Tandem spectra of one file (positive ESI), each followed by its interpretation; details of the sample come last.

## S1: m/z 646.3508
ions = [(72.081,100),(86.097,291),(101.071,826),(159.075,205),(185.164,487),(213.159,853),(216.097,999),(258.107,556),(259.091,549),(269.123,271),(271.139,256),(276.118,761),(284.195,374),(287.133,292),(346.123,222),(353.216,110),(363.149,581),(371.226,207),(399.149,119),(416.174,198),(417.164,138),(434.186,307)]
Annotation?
By mass alone: 101.071 C4H9N2O+, 86.097 C5H12N+, 72.081 C4H10N+. Commonly read as 86.097 (leucine or isoleucine immonium), though other structures fit. Elutes at 462 s.

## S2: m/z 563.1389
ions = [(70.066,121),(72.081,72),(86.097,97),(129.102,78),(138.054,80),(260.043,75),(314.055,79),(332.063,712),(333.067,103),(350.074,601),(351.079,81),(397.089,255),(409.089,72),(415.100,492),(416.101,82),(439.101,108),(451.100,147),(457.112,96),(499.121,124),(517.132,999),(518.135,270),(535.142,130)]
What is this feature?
By mass alone: 86.097 C5H12N+, 72.081 C4H10N+, 70.066 C4H8N+. Elutes at 463 s.

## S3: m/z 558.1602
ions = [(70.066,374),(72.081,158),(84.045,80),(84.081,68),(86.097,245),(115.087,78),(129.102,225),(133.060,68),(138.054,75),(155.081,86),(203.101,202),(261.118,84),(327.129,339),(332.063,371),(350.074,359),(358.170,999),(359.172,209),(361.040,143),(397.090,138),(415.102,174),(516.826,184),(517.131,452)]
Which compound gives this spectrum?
By mass alone: 115.087 C5H11N2O+, 86.097 C5H12N+, 84.081 C5H10N+, 84.045 C4H6NO+, 72.081 C4H10N+, 70.066 C4H8N+. Commonly read as 86.097 (leucine or isoleucine immonium), 70.066 (proline immonium), though other structures fit. Elutes at 463 s.

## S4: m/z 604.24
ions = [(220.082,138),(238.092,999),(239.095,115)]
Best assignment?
Unassigned. Elutes at 466 s.

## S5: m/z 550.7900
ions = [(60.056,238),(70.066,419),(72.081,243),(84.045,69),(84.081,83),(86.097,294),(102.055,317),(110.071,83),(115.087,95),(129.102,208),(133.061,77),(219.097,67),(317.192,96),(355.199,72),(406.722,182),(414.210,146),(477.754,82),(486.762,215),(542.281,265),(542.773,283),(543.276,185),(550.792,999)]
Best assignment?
By mass alone: 115.087 C5H11N2O+, 110.071 C5H8N3+, 102.055 C4H8NO2+, 86.097 C5H12N+, 84.081 C5H10N+, 84.045 C4H6NO+, 72.081 C4H10N+, 70.066 C4H8N+. Commonly read as 110.071 (histidine immonium), 86.097 (leucine or isoleucine immonium), 84.081 (lysine or pipecolate immonium), though other structures fit. Elutes at 466 s.

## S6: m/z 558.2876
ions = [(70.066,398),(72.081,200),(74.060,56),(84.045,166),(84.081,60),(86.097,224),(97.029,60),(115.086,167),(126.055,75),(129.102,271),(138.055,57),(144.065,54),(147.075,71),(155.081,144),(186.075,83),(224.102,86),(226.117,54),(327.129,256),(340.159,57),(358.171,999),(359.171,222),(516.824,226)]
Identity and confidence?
By mass alone: 144.065 C6H10NO3+, 115.086 C5H11N2O+, 97.029 C5H5O2+, 86.097 C5H12N+, 84.081 C5H10N+, 84.045 C4H6NO+, 74.060 C3H8NO+, 72.081 C4H10N+, 70.066 C4H8N+. Commonly read as 86.097 (leucine or isoleucine immonium), 84.045 (glutamate or glutamine fragment), 70.066 (proline immonium), though other structures fit. Elutes at 466 s.

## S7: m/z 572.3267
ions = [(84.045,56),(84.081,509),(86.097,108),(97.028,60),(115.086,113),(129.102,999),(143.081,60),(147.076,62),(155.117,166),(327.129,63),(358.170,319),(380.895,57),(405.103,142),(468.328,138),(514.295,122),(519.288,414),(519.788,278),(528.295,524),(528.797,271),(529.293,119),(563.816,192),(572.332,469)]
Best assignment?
By mass alone: 143.081 C6H11N2O2+, 115.086 C5H11N2O+, 86.097 C5H12N+, 84.081 C5H10N+, 84.045 C4H6NO+. Commonly read as 84.081 (lysine or pipecolate immonium), though other structures fit. Elutes at 467 s.

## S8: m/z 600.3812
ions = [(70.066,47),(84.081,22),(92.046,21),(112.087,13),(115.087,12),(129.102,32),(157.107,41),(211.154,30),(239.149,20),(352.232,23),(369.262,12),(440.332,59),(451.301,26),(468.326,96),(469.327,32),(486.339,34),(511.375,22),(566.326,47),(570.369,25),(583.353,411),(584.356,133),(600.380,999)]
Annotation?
By mass alone: 84.081 C5H10N+, 70.066 C4H8N+. Elutes at 469 s.

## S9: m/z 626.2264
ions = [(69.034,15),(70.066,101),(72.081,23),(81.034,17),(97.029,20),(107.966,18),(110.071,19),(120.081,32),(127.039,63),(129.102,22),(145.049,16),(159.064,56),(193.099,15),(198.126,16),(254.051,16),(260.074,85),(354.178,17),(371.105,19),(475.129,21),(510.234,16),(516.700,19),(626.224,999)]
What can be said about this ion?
By mass alone: 120.081 C8H10N+, 110.071 C5H8N3+, 97.029 C5H5O2+, 81.034 C5H5O+, 72.081 C4H10N+, 70.066 C4H8N+, 69.034 C4H5O+. Commonly read as 120.081 (phenylalanine immonium), 110.071 (histidine immonium), 70.066 (proline immonium), though other structures fit. Elutes at 469 s.

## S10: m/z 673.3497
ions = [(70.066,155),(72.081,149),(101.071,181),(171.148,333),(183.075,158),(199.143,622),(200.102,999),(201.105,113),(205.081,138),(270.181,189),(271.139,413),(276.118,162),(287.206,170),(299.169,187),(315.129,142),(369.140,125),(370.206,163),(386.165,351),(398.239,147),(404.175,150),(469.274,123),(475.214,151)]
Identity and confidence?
By mass alone: 101.071 C4H9N2O+, 72.081 C4H10N+, 70.066 C4H8N+. Commonly read as 70.066 (proline immonium), though other structures fit. Elutes at 470 s.

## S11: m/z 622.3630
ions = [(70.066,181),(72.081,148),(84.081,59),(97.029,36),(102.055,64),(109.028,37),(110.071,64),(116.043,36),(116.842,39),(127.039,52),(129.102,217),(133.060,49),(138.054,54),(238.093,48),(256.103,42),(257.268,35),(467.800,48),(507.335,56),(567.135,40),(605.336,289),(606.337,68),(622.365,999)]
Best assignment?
By mass alone: 110.071 C5H8N3+, 102.055 C4H8NO2+, 97.029 C5H5O2+, 84.081 C5H10N+, 72.081 C4H10N+, 70.066 C4H8N+. Commonly read as 110.071 (histidine immonium), 84.081 (lysine or pipecolate immonium), 70.066 (proline immonium), though other structures fit. Elutes at 470 s.

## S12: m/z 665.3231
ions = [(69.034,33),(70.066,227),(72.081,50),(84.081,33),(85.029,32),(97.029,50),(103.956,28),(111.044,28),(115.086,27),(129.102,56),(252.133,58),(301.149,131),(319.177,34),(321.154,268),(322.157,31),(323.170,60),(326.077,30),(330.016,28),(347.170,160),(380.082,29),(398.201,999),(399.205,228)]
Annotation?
By mass alone: 72.081 C4H10N+, 70.066 C4H8N+. Commonly read as 70.066 (proline immonium), though other structures fit. Elutes at 470 s.

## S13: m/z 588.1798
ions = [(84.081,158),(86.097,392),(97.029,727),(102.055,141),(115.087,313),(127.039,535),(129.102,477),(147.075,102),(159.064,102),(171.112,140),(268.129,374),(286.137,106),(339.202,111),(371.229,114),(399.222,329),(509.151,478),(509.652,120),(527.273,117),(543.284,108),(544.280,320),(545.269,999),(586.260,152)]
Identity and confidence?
By mass alone: 115.087 C5H11N2O+, 102.055 C4H8NO2+, 97.029 C5H5O2+, 86.097 C5H12N+, 84.081 C5H10N+. Commonly read as 86.097 (leucine or isoleucine immonium), 84.081 (lysine or pipecolate immonium), though other structures fit. Elutes at 471 s.

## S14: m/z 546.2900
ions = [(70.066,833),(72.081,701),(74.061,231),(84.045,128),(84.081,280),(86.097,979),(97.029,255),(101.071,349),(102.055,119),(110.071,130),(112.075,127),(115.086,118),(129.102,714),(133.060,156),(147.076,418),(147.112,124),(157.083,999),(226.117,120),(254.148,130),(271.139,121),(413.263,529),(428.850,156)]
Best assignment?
By mass alone: 115.086 C5H11N2O+, 110.071 C5H8N3+, 102.055 C4H8NO2+, 101.071 C4H9N2O+, 97.029 C5H5O2+, 86.097 C5H12N+, 84.081 C5H10N+, 84.045 C4H6NO+, 74.061 C3H8NO+, 72.081 C4H10N+, 70.066 C4H8N+. Commonly read as 86.097 (leucine or isoleucine immonium), 84.081 (lysine or pipecolate immonium), 70.066 (proline immonium), though other structures fit. Elutes at 472 s.

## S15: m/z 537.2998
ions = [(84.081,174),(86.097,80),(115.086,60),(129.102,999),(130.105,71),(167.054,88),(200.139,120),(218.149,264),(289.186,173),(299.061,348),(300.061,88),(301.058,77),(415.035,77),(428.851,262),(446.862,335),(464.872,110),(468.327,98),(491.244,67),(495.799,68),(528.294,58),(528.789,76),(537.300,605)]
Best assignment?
By mass alone: 115.086 C5H11N2O+, 86.097 C5H12N+, 84.081 C5H10N+. Commonly read as 84.081 (lysine or pipecolate immonium), though other structures fit. Elutes at 472 s.

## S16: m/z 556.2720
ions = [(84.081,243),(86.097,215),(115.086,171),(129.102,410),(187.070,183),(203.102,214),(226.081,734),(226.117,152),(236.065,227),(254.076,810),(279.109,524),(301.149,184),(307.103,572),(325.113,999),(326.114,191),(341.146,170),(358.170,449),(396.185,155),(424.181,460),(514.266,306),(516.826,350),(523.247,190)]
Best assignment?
By mass alone: 115.086 C5H11N2O+, 86.097 C5H12N+, 84.081 C5H10N+. Commonly read as 86.097 (leucine or isoleucine immonium), 84.081 (lysine or pipecolate immonium), though other structures fit. Elutes at 473 s.

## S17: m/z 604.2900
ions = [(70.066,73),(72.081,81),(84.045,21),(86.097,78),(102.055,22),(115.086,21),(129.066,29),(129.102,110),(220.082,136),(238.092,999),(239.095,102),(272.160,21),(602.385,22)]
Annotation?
By mass alone: 86.097 C5H12N+, 72.081 C4H10N+, 70.066 C4H8N+. Elutes at 474 s.

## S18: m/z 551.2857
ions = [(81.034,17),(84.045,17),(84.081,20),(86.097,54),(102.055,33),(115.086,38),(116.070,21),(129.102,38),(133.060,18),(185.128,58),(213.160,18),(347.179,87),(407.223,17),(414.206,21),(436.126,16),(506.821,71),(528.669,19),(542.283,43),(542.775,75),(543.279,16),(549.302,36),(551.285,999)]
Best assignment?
By mass alone: 116.070 C5H10NO2+, 115.086 C5H11N2O+, 102.055 C4H8NO2+, 86.097 C5H12N+, 84.081 C5H10N+, 84.045 C4H6NO+, 81.034 C5H5O+. Commonly read as 86.097 (leucine or isoleucine immonium), 84.081 (lysine or pipecolate immonium), 84.045 (glutamate or glutamine fragment), though other structures fit. Elutes at 474 s.

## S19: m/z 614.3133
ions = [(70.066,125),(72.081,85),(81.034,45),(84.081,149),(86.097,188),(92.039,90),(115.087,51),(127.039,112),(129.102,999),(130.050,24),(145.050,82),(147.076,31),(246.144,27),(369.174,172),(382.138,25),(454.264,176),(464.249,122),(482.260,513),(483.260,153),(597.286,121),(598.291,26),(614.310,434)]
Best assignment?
By mass alone: 115.087 C5H11N2O+, 86.097 C5H12N+, 84.081 C5H10N+, 72.081 C4H10N+, 70.066 C4H8N+. Commonly read as 86.097 (leucine or isoleucine immonium), though other structures fit. Elutes at 475 s.

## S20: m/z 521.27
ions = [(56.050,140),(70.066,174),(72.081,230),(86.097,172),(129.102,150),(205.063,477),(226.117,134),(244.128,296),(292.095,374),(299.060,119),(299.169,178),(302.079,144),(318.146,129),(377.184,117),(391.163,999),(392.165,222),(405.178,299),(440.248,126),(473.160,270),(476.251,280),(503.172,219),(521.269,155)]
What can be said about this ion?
By mass alone: 86.097 C5H12N+, 72.081 C4H10N+, 70.066 C4H8N+, 56.050 C3H6N+. Commonly read as 86.097 (leucine or isoleucine immonium), 70.066 (proline immonium), though other structures fit. Elutes at 476 s.

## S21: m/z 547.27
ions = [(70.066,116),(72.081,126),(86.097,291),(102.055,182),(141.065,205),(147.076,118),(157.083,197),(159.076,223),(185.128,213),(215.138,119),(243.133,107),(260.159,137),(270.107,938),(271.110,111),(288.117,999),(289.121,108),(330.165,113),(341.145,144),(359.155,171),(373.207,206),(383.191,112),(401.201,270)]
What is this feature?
By mass alone: 102.055 C4H8NO2+, 86.097 C5H12N+, 72.081 C4H10N+, 70.066 C4H8N+. Commonly read as 86.097 (leucine or isoleucine immonium), though other structures fit. Elutes at 477 s.

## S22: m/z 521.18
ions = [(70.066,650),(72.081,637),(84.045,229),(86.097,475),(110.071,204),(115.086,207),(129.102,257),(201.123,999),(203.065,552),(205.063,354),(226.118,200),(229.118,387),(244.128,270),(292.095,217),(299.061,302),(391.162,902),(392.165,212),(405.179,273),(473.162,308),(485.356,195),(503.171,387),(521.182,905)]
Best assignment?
By mass alone: 115.086 C5H11N2O+, 110.071 C5H8N3+, 86.097 C5H12N+, 84.045 C4H6NO+, 72.081 C4H10N+, 70.066 C4H8N+. Commonly read as 110.071 (histidine immonium), 86.097 (leucine or isoleucine immonium), 84.045 (glutamate or glutamine fragment), though other structures fit. Elutes at 478 s.

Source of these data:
Organism or sample type: Nostoc punctiforme
MS platform: Q Exactive
Preparation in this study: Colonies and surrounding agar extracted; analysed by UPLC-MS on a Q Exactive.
This injection: strain: ATCC 29133 (PCC 73102); extract: agar surrounding colonies; genotype: pks2 knockout
Study: Nostoc punctiforme ATCC 29133
Accession: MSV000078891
